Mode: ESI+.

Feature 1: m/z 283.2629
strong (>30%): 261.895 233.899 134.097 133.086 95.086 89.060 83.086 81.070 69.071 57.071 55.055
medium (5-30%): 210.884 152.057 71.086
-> Small ions: 95.086 C7H11+, 89.060 C4H9O2+, 83.086 C6H11+, 71.086 C5H11+. Commonly read as 89.060 (polyethylene glycol unit), though other structures fit. Formula: undetermined. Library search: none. RT = 4.5 min

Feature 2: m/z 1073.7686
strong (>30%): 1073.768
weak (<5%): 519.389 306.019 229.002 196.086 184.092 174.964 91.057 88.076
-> Reads as siloxane background ion. This scan alone may not settle the call. Confidence 0.93. RT = 4.6 min

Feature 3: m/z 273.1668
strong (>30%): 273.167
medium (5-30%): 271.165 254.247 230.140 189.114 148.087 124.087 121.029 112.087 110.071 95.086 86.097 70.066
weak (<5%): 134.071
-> Small ions: 148.087 C8H10N3+, 134.071 C7H8N3+, 124.087 C6H10N3+, 112.087 C5H10N3+, 110.071 C5H8N3+, 95.086 C7H11+, 70.066 C4H8N+. Commonly read as 110.071 (histidine immonium), 70.066 (proline immonium), though other structures fit. Formula: undetermined. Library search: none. RT = 4.5 min

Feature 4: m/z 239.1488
strong (>30%): 133.086 [C6H13O3+ (*CCOCCOCCO)] 89.060 [C4H9O2+ (*CCOCCO)]
medium (5-30%): 239.149 [precursor] 195.122 [C8H19O5+ (loss of C2H4O)] 151.097 [C6H15O4+ (*OCCOCCOCCO)] 112.088 95.086 [C7H11+] 90.977 81.070 [C6H9+] 70.066 69.071 [C5H9+] 59.050 [C3H7O+] 57.071 [C4H9+] 55.055 [C4H7+]
-> Likely pentaethylene glycol, OCCOCCOCCOCCOCCO (C10H22O6, [M+H]+). Confidence 0.89. RT = 4.5 min.
Possible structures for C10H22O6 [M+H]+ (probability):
- pentaethylene glycol, OCCOCCOCCOCCOCCO, p=89%
- none of these, p=11%

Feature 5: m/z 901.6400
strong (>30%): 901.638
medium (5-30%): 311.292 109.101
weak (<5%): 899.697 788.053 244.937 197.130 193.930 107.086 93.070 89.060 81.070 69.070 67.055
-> Small ions: 109.101 C8H13+, 107.086 C8H11+, 93.070 C7H9+, 89.060 C4H9O2+, 69.070 C5H9+. Commonly read as 89.060 (polyethylene glycol unit), though other structures fit. Formula: undetermined. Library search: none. RT = 4.4 min

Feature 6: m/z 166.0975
strong (>30%): 125.082 124.087 [C6H10N3+ (loss of C2H2O)] 83.061 [C4H7N2+ (loss of C4H5NO)]
medium (5-30%): 166.097 [precursor] 150.102 148.087 [C8H10N3+ (loss of H2O)] 123.092 [C7H11N2+ (loss of HNCO)] 122.071 [C6H8N3+ (loss of C2H4O)] 109.076 [C6H9N2+ (loss of C2H3NO)] 107.061 [C6H7N2+ (loss of C2H5NO)] 97.076 [C5H9N2+ (loss of C3H3NO)] 83.024 [C3H3N2O+ (loss of C5H9N)] 59.061 [C2H7N2+] 56.050 [C3H6N+]
-> Likely formula C8H11N3O ([M+H]+, ion C8H12N3O+). Confidence 0.85. RT = 4.4 min.
Possible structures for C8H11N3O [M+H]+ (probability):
- N-(2,5-dimethylpyrimidin-4-yl)acetamide, CC(=O)Nc1nc(C)ncc1C (in silico), p=9%
- CC(=O)Nc1cnc(C)nc1C (in silico), p=4%
- CC(=O)Nc1nc(C)cnc1C (in silico), p=4%
- none of these, p=83%

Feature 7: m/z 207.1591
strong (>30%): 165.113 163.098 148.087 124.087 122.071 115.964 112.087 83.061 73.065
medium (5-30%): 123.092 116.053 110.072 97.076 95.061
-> Neutral losses: C3H6 to 165.113, C3H9N to 148.087. Small ions: 165.113 C8H13N4+, 163.098 C8H11N4+, 148.087 C8H10N3+, 124.087 C6H10N3+, 123.092 C7H11N2+, 122.071 C6H8N3+, 112.087 C5H10N3+, 110.072 C5H8N3+, 97.076 C5H9N2+, 95.061 C5H7N2+, 83.061 C4H7N2+. Commonly read as 110.072 (histidine immonium), though other structures fit. Formula: undetermined. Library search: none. RT = 4.4 min

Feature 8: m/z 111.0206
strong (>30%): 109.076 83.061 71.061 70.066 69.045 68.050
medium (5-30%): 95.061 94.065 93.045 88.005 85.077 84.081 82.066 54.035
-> Formula: undetermined. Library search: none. RT = 4.7 min

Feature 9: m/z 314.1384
strong (>30%): 268.097 [C16H14NO3+ (loss of C2H6O)]
medium (5-30%): 312.325 286.107 [C16H16NO4+ (loss of C2H4)] 269.100 239.149 212.107 [C14H14NO+] 121.065 [C8H9O+] 103.039 [C4H7O3+] 91.055 [C7H7+ benzyl/tropylium] 89.060 87.044 [C4H7O2+] 73.029 [C3H5O2+] 70.066 [C4H8N+] 57.071 [C4H9+]
-> Likely Coumarin 314, CCOC(=O)c1cc2cc3c4c(c2oc1=O)CCCN4CCC3 (C18H19NO4, [M+H]+). Confidence 0.79. RT = 4.5 min.
Possible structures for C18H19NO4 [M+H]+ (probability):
- Coumarin 314, CCOC(=O)c1cc2cc3c4c(c2oc1=O)CCCN4CCC3, p=79%
- none of these, p=21%

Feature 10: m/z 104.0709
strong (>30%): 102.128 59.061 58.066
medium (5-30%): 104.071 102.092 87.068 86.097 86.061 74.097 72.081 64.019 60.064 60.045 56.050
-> Tentative composition C4H10NO2+. Much of the strong signal is not assigned to this ion. RT = 4.4 min

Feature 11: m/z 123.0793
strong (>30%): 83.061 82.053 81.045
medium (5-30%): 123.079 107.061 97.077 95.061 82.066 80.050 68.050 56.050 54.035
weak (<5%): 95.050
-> Small ions: 107.061 C6H7N2+, 95.061 C5H7N2+, 83.061 C4H7N2+, 82.066 C5H8N+, 81.045 C4H5N2+, 80.050 C5H6N+. Formula: undetermined. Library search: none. RT = 4.7 min

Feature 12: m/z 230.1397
strong (>30%): 230.140 [precursor]
medium (5-30%): 211.126 189.114 [C10H13N4+ (loss of C2H3N)] 188.093 [C9H10N5+ (loss of C3H6)] 149.082 [C7H9N4+ (loss of C5H7N)] 148.087 [C8H10N3+ (loss of C4H6N2)] 124.087 [C6H10N3+] 107.061 [C6H7N2+] 95.086 [C7H11+] 81.070 [C6H9+] 70.066 [C4H8N+]
weak (<5%): 122.071 [C6H8N3+] 82.066 [C5H8N+] 67.055 [C5H7+]
-> Tentative composition C12H16N5+. Confidence 0.58. RT = 4.5 min

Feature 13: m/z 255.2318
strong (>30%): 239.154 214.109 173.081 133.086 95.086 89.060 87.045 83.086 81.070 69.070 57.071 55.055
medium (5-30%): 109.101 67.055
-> Small ions: 109.101 C8H13+, 95.086 C7H11+, 87.045 C4H7O2+, 83.086 C6H11+, 81.070 C6H9+, 69.070 C5H9+. Formula: undetermined. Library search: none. RT = 4.6 min

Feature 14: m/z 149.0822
strong (>30%): 149.082 [precursor] 122.071 [C6H8N3+ (loss of HCN)] 111.079 67.030 [C3H3N2+ (loss of C4H6N2)]
medium (5-30%): 123.092 110.084 110.072 [C5H8N3+ (loss of C2HN)] 109.076 [C6H9N2+ (loss of CN2)] 108.069 [C6H8N2+•] 108.056 [C5H6N3+ (loss of C2H3N)] 107.061 [C6H7N2+ (loss of CH2N2)] 81.045 [C4H5N2+ (loss of C3H4N2)] 80.050 [C5H6N+ (loss of C2H3N3)] 68.050 [C4H6N+ (loss of C3H3N3)]
-> Likely formula C7H8N4 ([M+H]+, ion C7H9N4+). Confidence 0.75. RT = 4.4 min

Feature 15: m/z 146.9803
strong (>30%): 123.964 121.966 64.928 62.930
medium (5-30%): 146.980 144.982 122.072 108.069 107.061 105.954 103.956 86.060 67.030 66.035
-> Reads as inorganic or metal-containing ion. Confidence 0.80. RT = 4.5 min

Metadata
Sample origin: Mus musculus
Mass spectrometer: Q Exactive
Run type: standard
Method: C8 column, positive mode, Q Exactive
Title: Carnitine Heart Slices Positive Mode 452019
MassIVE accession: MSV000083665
